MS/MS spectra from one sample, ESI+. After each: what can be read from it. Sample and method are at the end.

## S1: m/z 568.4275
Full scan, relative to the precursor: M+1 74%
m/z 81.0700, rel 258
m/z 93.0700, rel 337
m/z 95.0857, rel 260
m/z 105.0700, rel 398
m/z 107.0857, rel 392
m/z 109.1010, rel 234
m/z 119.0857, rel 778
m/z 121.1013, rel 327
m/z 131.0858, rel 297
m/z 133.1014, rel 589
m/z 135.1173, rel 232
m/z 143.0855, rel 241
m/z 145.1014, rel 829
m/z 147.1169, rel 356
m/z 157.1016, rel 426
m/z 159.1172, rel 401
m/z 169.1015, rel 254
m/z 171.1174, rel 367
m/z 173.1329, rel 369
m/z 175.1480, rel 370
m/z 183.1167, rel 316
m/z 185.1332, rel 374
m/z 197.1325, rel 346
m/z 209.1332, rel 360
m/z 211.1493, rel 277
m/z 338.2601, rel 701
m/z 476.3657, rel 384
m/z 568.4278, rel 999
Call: Low-mass fragments fit 173.1329 C13H17+, 171.1174 C13H15+, 169.1015 C13H13+, 159.1172 C12H15+, 157.1016 C12H13+, 147.1169 C11H15+, 145.1014 C11H13+, 143.0855 C11H11+, 135.1173 C10H15+, 133.1014 C10H13+, 131.0858 C10H11+, 121.1013 C9H13+, 119.0857 C9H11+, 109.1010 C8H13+, 107.0857 C8H11+, 105.0700 C8H9+, 95.0857 C7H11+, 93.0700 C7H9+, 81.0700 C6H9+. Formula candidates: C38H54N3O+ (score 0.14, explains 95%). Eluted at 3.5 min. Collision energy 30.

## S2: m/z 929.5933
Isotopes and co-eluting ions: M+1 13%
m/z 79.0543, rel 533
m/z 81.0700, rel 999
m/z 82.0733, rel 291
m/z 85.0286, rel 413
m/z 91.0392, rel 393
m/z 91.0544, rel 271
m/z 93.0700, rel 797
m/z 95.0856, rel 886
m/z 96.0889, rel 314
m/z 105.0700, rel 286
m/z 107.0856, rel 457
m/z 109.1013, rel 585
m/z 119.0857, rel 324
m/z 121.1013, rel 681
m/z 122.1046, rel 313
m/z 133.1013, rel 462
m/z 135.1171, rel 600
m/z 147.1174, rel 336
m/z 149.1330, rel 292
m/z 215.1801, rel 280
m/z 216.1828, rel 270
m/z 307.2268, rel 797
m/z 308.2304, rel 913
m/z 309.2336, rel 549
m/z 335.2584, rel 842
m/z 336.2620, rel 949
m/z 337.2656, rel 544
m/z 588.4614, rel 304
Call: Low-mass fragments fit 149.1330 C11H17+, 147.1174 C11H15+, 135.1171 C10H15+, 133.1013 C10H13+, 121.1013 C9H13+, 119.0857 C9H11+, 109.1013 C8H13+, 107.0856 C8H11+, 105.0700 C8H9+, 95.0856 C7H11+, 93.0700 C7H9+, 91.0544 C7H7+, 91.0392 C3H7O3+, 85.0286 C4H5O2+, 81.0700 C6H9+, 79.0543 C6H7+. Eluted at 3.6 min. Collision energy 30.

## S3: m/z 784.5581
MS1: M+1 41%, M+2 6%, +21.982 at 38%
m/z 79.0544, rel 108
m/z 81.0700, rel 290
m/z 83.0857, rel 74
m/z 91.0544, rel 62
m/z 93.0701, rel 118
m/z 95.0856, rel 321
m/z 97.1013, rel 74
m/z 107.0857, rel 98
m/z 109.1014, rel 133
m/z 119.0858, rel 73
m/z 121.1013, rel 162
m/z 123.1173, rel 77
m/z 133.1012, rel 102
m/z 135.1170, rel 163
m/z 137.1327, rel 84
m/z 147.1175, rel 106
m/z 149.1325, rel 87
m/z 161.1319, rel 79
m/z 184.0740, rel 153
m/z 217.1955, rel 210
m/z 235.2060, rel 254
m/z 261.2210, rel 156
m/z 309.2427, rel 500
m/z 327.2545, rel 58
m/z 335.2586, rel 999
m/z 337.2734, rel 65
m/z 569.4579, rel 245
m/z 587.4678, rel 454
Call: Low-mass fragments fit 149.1325 C11H17+, 147.1175 C11H15+, 137.1327 C10H17+, 135.1170 C10H15+, 133.1012 C10H13+, 123.1173 C9H15+, 121.1013 C9H13+, 119.0858 C9H11+, 109.1014 C8H13+, 107.0857 C8H11+, 97.1013 C7H13+, 95.0856 C7H11+, 93.0701 C7H9+, 91.0544 C7H7+, 83.0857 C6H11+, 81.0700 C6H9+, 79.0544 C6H7+. Eluted at 3.5 min. Collision energy 30.

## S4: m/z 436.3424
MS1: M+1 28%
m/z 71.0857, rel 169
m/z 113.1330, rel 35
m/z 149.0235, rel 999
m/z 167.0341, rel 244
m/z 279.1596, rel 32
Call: Ion C26H46NO4+, likely [M+NH4]+ of C26H42O4; structure open. Class: Benzene and substituted derivatives. Estimated probability 0.93. Eluted at 3.4 min. Collision energy 30.
Chance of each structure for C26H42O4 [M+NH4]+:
- 0.11 Dinonyl phthalate, CCCCCCCCCOC(=O)c1ccccc1C(=O)OCCCCCCCCC
- 0.05 Octyl decyl phthalate, CCCCCCCCCCOC(=O)c1ccccc1C(=O)OCCCCCCCC
- 0.04 1-O-heptyl 2-O-undecyl benzene-1,2-dicarboxylate, CCCCCCCCCCCOC(=O)c1ccccc1C(=O)OCCCCCCC
- 0.03 bis(2-ethylheptyl) benzene-1,2-dicarboxylate, CCCCCC(CC)COC(=O)c1ccccc1C(=O)OCC(CC)CCCCC
- 0.77 other
Peak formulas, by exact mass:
- 71.0857 = C5H11+
- 149.0235 = C8H5O3+
- 167.0341 = C8H7O4+

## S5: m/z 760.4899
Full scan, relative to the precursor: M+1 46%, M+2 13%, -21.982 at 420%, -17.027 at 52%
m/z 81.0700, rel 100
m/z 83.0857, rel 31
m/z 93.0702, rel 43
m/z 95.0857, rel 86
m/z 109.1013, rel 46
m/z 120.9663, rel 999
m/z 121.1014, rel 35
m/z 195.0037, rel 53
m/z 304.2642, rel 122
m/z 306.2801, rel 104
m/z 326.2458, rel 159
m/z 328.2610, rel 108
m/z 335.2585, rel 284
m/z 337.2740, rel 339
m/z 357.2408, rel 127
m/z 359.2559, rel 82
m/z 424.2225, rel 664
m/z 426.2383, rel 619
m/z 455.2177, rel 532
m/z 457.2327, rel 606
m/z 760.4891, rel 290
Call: The ion is C41H72NNaO8P+. Class: Glycerophospholipids. Estimated probability 0.96. Eluted at 3.5 min. Collision energy 30.
Peak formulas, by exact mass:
- 81.0700 = C6H9+
- 93.0702 = C7H9+
- 95.0857 = C7H11+
- 109.1013 = C8H13+
- 195.0037 = C3H9NaO6P+
- 304.2642 = C20H34NO+
- 306.2801 = C20H36NO+
- 328.2610 = C20H35NNaO+
- 335.2585 = C21H35O3+
- 337.2740 = C21H37O3+
- 359.2559 = C21H36NaO3+
- 424.2225 = C20H36NNaO5P+
- 426.2383 = C20H38NNaO5P+
- 455.2177 = C21H37NaO7P+
- 457.2327 = C21H39NaO7P+
- 760.4891 = C41H72NNaO8P+ precursor

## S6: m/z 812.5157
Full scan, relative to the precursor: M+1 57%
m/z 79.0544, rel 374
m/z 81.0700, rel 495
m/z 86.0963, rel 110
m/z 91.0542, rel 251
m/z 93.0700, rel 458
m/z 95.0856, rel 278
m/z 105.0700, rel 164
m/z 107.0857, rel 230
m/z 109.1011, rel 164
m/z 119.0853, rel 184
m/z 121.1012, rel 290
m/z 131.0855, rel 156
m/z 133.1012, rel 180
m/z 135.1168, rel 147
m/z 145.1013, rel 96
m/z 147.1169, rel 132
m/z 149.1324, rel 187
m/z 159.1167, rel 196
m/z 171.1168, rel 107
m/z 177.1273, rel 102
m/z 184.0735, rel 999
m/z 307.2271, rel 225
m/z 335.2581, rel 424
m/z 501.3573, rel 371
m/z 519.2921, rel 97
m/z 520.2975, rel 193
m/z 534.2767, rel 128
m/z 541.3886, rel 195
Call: Low-mass fragments fit 171.1168 C13H15+, 159.1167 C12H15+, 149.1324 C11H17+, 147.1169 C11H15+, 145.1013 C11H13+, 135.1168 C10H15+, 133.1012 C10H13+, 131.0855 C10H11+, 121.1012 C9H13+, 119.0853 C9H11+, 109.1011 C8H13+, 107.0857 C8H11+, 105.0700 C8H9+, 95.0856 C7H11+, 93.0700 C7H9+, 91.0542 C7H7+, 86.0963 C5H12N+, 81.0700 C6H9+, 79.0544 C6H7+. Eluted at 3.4 min. Collision energy 30.

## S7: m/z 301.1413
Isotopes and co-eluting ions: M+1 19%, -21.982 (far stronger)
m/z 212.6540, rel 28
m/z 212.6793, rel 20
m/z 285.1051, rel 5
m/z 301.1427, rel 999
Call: The ion is C16H22NaO4+. Another ion of the same compound would help confirm this. Eluted at 3.4 min. Collision energy 30.

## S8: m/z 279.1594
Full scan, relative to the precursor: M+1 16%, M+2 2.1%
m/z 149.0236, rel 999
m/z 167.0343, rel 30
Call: [M+H]+ of C16H22O4; best candidate, uncertain: MEHP, CCCCC(CC)COC(=O)c1ccccc1C(=O)O. Class: Benzene and substituted derivatives. Estimated probability 0.66. Eluted at 3.5 min. Collision energy 30.
Chance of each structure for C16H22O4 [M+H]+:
- 0.66 MEHP, CCCCC(CC)COC(=O)c1ccccc1C(=O)O
- 0.04 Octyl hydrogen phthalate, CCCCCCCCOC(=O)c1ccccc1C(=O)O
- 0.30 other
Peak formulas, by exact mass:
- 149.0236 = C8H5O3+ (C8H18O lost)

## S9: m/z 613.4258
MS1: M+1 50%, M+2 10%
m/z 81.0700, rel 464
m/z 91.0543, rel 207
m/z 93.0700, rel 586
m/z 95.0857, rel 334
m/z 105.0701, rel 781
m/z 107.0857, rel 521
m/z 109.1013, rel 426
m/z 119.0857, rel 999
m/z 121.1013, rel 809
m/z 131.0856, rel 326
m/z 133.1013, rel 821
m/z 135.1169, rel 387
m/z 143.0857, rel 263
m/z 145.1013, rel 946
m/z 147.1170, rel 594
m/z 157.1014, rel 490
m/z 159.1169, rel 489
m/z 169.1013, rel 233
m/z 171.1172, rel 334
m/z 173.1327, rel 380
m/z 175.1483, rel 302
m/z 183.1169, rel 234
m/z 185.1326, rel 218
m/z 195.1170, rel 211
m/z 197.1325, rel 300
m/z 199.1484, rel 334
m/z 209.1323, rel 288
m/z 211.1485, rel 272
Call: Ion formula probably C41H57O4+. Estimated probability 0.72. Eluted at 3.4 min. Collision energy 30.
Peak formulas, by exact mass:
- 81.0700 = C6H9+
- 91.0543 = C7H7+
- 93.0700 = C7H9+
- 95.0857 = C7H11+
- 105.0701 = C8H9+
- 107.0857 = C8H11+
- 109.1013 = C8H13+
- 119.0857 = C9H11+
- 121.1013 = C9H13+
- 131.0856 = C10H11+
- 133.1013 = C10H13+
- 135.1169 = C10H15+
- 143.0857 = C11H11+
- 145.1013 = C11H13+
- 147.1170 = C11H15+
- 157.1014 = C12H13+
- 159.1169 = C12H15+
- 169.1013 = C13H13+
- 171.1172 = C13H15+
- 173.1327 = C13H17+
- 175.1483 = C13H19+
- 183.1169 = C14H15+
- 185.1326 = C14H17+
- 195.1170 = C15H15+
- 197.1325 = C15H17+
- 199.1484 = C15H19+
- 209.1323 = C16H17+
- 211.1485 = C16H19+

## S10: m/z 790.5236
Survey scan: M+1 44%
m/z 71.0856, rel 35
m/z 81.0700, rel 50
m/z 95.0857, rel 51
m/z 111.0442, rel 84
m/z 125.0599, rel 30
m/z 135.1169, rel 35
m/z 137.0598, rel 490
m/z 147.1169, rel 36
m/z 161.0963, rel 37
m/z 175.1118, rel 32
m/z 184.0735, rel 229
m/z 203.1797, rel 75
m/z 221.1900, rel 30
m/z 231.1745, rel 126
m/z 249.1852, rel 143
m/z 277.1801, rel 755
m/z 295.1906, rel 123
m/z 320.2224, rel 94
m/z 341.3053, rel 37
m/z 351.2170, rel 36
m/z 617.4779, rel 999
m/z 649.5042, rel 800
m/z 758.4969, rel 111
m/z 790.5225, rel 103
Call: Ion formula probably C41H77NO11P+. Class: Glycerophospholipids. Estimated probability 0.74. Eluted at 3.6 min. Collision energy 30.
Peak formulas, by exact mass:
- 81.0700 = C6H9+
- 95.0857 = C7H11+
- 111.0442 = C6H7O2+
- 137.0598 = C8H9O2+
- 184.0735 = C5H15NO4P+
- 203.1797 = C15H23+
- 231.1745 = C16H23O+
- 249.1852 = C16H25O2+
- 277.1801 = C17H25O3+
- 295.1906 = C17H27O4+
- 320.2224 = C19H30NO3+
- 617.4779 = C38H65O6+ (C3H12NO5P lost)
- 649.5042 = C39H69O7+ (C2H8NO4P lost)
- 758.4969 = C40H73NO10P+ (CH4O lost)
- 790.5225 = C41H77NO11P+ precursor

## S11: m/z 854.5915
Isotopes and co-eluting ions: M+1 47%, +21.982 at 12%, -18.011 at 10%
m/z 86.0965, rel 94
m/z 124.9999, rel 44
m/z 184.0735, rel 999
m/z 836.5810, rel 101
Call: Precursor loses H2O to 836.5810. Low-mass fragments fit 86.0965 C5H12N+. Eluted at 3.4 min. Collision energy 30.

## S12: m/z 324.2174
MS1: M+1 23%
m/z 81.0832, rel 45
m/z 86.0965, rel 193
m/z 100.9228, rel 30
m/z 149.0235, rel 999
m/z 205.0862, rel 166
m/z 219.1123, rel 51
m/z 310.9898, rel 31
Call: [M+NH4]+ of C18H26O4; probably Dipentyl phthalate, CCCCCOC(=O)c1ccccc1C(=O)OCCCCC or a near isomer. Class: Benzene and substituted derivatives. Estimated probability 0.79. Eluted at 3.6 min. Collision energy 30.
Chance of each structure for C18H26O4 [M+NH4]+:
- 0.11 Dipentyl phthalate, CCCCCOC(=O)c1ccccc1C(=O)OCCCCC
- 0.09 1-O-butyl 2-O-hexyl benzene-1,2-dicarboxylate, CCCCCCOC(=O)c1ccccc1C(=O)OCCCC
- 0.06 CCCCOC(=O)c1ccccc1C(=O)OCC(CC)CC
- 0.05 CC(C)CCCOC(=O)c1ccccc1C(=O)OCC(C)C
- 0.04 1-O-hexyl 2-O-(2-methylpropyl) benzene-1,2-dicarboxylate, CCCCCCOC(=O)c1ccccc1C(=O)OCC(C)C
- 0.65 other
Peak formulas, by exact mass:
- 149.0235 = C8H5O3+ (C10H25NO lost)

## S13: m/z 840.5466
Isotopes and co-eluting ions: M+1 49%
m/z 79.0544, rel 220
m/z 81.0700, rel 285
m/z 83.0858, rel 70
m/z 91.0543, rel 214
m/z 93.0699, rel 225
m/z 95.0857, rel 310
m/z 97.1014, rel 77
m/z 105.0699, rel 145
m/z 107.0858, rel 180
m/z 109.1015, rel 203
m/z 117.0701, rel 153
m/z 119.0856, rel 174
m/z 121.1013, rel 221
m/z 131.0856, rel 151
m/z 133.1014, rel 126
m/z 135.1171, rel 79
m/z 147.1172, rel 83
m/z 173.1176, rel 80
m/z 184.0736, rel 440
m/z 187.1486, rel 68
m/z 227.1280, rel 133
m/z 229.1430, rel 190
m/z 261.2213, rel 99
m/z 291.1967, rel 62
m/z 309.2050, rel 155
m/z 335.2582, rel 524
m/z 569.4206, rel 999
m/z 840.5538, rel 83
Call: Low-mass fragments fit 173.1176 C9H17O3+, 147.1172 C11H15+, 135.1171 C10H15+, 133.1014 C10H13+, 131.0856 C10H11+, 121.1013 C9H13+, 119.0856 C9H11+, 117.0701 C9H9+, 109.1015 C8H13+, 107.0858 C8H11+, 105.0699 C8H9+, 97.1014 C7H13+, 95.0857 C7H11+, 93.0699 C7H9+, 91.0543 C7H7+, 83.0858 C6H11+, 81.0700 C6H9+, 79.0544 C6H7+. Eluted at 3.6 min. Collision energy 30.

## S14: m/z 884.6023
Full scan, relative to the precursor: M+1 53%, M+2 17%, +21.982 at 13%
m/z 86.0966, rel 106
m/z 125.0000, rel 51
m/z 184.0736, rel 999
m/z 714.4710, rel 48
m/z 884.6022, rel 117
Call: [M+H]+ of C48H86NO11P; a weak lead is CCCCCC=CCC=CCCCCCCCCCC(=O)OC(COC(=O)CCCCCCC1C(O)CC(=O)C1C=CC(O)CCCCC)COP(=O)([O-])OCC[N+](C)(C)C or something close to it. Class: Glycerophospholipids. Estimated probability 0.51. Eluted at 3.6 min. Collision energy 30.
Peak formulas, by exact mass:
- 86.0966 = C5H12N+
- 125.0000 = C2H6O4P+
- 184.0736 = C5H15NO4P+
- 714.4710 = C38H69NO9P+ (C10H18O2 lost)
- 884.6022 = C48H87NO11P+ precursor

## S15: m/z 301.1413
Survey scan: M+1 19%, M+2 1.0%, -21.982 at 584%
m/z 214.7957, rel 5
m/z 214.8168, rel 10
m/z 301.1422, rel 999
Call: The ion is C16H22NaO4+. Another ion of the same compound would help confirm this. Eluted at 3.4 min. Collision energy 30.

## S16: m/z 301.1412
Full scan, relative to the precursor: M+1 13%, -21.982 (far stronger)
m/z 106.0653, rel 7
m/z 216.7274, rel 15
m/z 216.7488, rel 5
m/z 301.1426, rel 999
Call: The ion is C16H22NaO4+. Another ion of the same compound would help confirm this. Eluted at 3.6 min. Collision energy 30.

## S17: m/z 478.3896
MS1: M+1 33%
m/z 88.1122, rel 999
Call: Ion formula probably C29H52NO4+. Estimated probability 0.89. Eluted at 3.4 min. Collision energy 30.
Peak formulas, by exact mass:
- 88.1122 = C5H14N+

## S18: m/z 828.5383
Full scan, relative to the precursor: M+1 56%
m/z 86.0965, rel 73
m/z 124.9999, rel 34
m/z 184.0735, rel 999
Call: Probably PC 36:5;O3, C44H78NO11P, as [M+H]+. Estimated probability 0.78. Eluted at 3.6 min. Collision energy 30.
Peak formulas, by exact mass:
- 86.0965 = C5H12N+
- 184.0735 = C5H15NO4P+

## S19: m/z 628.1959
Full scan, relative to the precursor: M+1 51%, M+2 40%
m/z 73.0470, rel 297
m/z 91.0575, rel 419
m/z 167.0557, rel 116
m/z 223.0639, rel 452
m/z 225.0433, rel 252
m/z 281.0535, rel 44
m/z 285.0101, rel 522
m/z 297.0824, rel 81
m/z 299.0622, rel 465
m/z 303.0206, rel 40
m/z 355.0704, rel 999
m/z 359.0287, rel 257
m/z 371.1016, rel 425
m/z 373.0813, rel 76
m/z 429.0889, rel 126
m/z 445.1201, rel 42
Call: Reads as siloxane background ion. Estimated probability 0.95. Eluted at 3.3 min. Collision energy 30.

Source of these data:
Organism: Arabidopsis thaliana
Mass spectrometer: Thermo Q Exactive HF hybrid Orbitrap
Method: lipidomics, CSH C18, positive mode
Material: plant tissue
Project: Arabidopsis Nit1 knockout metabolomics
